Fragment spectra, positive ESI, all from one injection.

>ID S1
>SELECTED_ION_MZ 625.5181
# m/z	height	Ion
625.519	100	C41H69O4+ precursor
269.227	55	C20H29+
184.963	11
269.142	10
268.978	10
339.290	8	C21H39O3+
251.977	7
213.164	6	C16H21+
159.117	6	C12H15+
157.100	5
199.147	5	C15H19+
173.135	4
133.100	4
171.117	4	C13H15+
185.129	4
189.159	4
265.247	3
269.095	3
Interpretation: Best ion formula, uncertain: C41H69O4+. Observed at 569 s.

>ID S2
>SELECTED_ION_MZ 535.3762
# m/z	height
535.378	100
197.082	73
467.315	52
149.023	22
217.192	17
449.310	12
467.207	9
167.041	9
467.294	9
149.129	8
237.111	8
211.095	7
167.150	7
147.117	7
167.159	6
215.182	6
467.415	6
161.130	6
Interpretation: Precursor loses C5H8 to 467.315. Fragments with one fitting formula: 147.117 C11H15+. Tentative formulas, best first: C27H55N2O6S+ 0.21. Observed at 566 s.

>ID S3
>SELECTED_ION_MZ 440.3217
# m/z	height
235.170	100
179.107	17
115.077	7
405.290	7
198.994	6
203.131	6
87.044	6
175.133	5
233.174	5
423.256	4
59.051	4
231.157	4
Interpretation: Fragments with one fitting formula: 115.077 C6H11O2+, 87.044 C4H7O2+. Observed at 546 s.

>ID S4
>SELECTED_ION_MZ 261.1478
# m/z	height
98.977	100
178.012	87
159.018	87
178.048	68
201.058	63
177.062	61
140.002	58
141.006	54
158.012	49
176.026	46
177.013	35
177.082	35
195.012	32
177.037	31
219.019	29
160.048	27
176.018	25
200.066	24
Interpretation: Unassigned. Observed at 525 s.

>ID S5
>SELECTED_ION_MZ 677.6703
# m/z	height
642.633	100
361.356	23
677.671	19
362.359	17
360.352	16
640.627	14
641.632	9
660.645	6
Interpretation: Reads as inorganic or metal-containing ion. Observed at 549 s.

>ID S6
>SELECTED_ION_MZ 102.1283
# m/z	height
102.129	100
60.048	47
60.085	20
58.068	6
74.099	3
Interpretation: Best ion formula, uncertain: C6H16N+. Observed at 530 s.

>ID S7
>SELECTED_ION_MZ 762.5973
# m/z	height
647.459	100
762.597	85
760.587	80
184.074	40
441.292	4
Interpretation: Composition C42H85NO8P+; not identified further. Observed at 539 s.

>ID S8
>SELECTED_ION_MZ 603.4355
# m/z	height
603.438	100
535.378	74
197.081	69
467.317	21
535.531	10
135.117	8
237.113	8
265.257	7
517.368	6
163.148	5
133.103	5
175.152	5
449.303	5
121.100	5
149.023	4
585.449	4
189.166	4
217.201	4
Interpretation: Precursor loses C5H8 to 535.378. Fragments with one fitting formula: 135.117 C10H15+, 133.103 C10H13+. Observed at 566 s.

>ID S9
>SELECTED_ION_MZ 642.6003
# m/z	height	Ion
607.564	100	C39H75O4+ (loss of H2O + NH3)
341.304	14	C21H41O3+
478.392	13
642.604	11	C39H80NO5+ precursor
479.389	7
492.402	6
Interpretation: Ion C39H80NO5+, likely [M+NH4]+ of C39H76O5; structure open. This scan alone may not settle the call. Observed at 532 s.

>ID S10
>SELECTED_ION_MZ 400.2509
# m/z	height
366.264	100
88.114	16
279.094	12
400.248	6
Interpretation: Precursor loses H2S to 366.264. Tentative formulas, best first: C21H38NO4S+ 0.14. Observed at 526 s.

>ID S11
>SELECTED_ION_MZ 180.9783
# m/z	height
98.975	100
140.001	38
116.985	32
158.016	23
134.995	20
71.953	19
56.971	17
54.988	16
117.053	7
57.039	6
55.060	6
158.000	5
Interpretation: Reads as inorganic or metal-containing ion. Observed at 540 s.

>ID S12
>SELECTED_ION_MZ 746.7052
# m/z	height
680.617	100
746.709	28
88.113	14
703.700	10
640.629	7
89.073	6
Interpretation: Precursor loses HNCO to 703.700. Fragments with one fitting formula: 88.113 C5H14N+. Observed at 552 s.

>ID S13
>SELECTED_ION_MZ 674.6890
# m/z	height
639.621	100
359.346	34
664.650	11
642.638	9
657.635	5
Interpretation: Reads as inorganic or metal-containing ion. Observed at 551 s.

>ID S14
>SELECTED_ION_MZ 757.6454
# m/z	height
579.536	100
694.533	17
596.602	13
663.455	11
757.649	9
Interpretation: Tentative formulas, best first: C47H85N2O5+ 0.08. Observed at 541 s.

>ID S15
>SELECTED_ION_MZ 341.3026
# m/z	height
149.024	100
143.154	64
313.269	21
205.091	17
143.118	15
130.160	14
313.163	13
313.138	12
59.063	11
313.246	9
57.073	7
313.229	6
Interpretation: Fragments with one fitting formula: 130.160 C8H20N+. Observed at 528 s.

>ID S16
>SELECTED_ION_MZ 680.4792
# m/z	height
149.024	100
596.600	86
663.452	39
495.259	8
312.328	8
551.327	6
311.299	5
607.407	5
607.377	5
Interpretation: Best ion formula, uncertain: C42H67NO4P+. This spectrum alone may not be enough to confirm it. Observed at 541 s.

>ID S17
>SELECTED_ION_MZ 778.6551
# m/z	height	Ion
603.535	100	C39H71O4+
778.648	36	C47H88NO7+ precursor
712.644	34	C43H86NO6+ (loss of C4H2O)
743.623	27	C47H83O6+ (loss of H2O + NH3)
603.442	24
495.438	13	C31H59O4+
761.629	12	C47H85O7+ (loss of NH3)
439.380	11	C27H51O4+
535.380	11
467.409	10	C29H55O4+
491.343	8
197.080	7
551.504	7	C35H67O4+
467.315	5
507.341	4
271.046	4
Interpretation: Best ion formula, uncertain: C47H88NO7+. Observed at 566 s.

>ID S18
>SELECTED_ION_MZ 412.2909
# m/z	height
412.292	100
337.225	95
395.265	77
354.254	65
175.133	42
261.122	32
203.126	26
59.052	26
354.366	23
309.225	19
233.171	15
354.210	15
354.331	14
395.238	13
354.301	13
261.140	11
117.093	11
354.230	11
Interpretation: Precursor loses NH3 to 395.265. Observed at 572 s.

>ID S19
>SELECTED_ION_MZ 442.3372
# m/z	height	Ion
384.333	100
442.337	73	C21H48NO8+ precursor
367.270	67	C18H39O7+ (loss of C3H9NO)
425.311	62	C21H45O8+ (loss of NH3)
175.134	36	C9H19O3+
59.053	26
302.144	24
233.170	11
384.145	8
384.282	7
233.183	6
117.090	6
251.183	6
291.207	5
302.172	5
384.261	5	C17H38NO8+ (loss of C4H10)
Interpretation: Ion C21H48NO8+, likely [M+NH4]+ of C21H44O8; structure open. Likely class: Organooxygen compounds. Observed at 533 s.
Structure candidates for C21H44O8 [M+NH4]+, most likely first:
13% PPG (7), CC(O)COC(C)COC(C)COC(C)COC(C)COC(C)COC(C)CO
87% other

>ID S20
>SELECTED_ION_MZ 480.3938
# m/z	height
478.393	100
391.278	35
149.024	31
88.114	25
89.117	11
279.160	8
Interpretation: Best ion formula, uncertain: C29H52NO4+. The selected precursor is its M+2 isotope peak. Observed at 531 s.

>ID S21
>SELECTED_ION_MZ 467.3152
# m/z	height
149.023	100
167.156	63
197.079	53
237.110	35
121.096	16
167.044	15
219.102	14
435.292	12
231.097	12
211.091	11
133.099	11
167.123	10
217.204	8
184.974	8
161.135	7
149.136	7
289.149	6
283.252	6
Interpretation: Precursor loses CH4O to 435.292. Fragments with one fitting formula: 167.156 C10H19N2+. Observed at 566 s.

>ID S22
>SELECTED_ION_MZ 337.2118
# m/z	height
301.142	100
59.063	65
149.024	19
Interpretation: Reads as metal adduct ion. Observed at 515 s.

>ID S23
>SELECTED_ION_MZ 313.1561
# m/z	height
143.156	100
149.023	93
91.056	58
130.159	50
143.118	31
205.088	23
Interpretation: Fragments with one fitting formula: 143.156 C8H19N2+, 130.159 C8H20N+, 91.056 C7H7+. Possible markers: 91.056 (benzyl or tropylium). Tentative formulas, best first: C18H21N2O3+ 0.19. Observed at 528 s.

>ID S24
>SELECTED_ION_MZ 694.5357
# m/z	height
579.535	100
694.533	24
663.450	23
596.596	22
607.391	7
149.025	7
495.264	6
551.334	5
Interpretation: Best ion formula, uncertain: C37H77NO8P+. This scan alone may not settle the call. Observed at 541 s.

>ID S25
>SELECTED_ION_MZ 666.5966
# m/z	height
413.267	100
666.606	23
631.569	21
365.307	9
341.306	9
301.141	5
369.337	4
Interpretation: Composition C41H80NO5+; not identified further. Much of the strong signal is not assigned to this ion. Observed at 511 s.

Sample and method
Organism: Mus musculus
Sex: male
Material: retinal tissue
Time: 1 year old
Genotype: ABCA1/ABCG1 double knockout, RPE specific (Tyrosinase Cre)
Method: QTOF positive mode
Project: Metabolomics Workbench ST000681 - GNPS - Retinal tissue knockout to study efflux of cholesterol (AGCA1/G1 double KO - TY and LysM cre)
Accession: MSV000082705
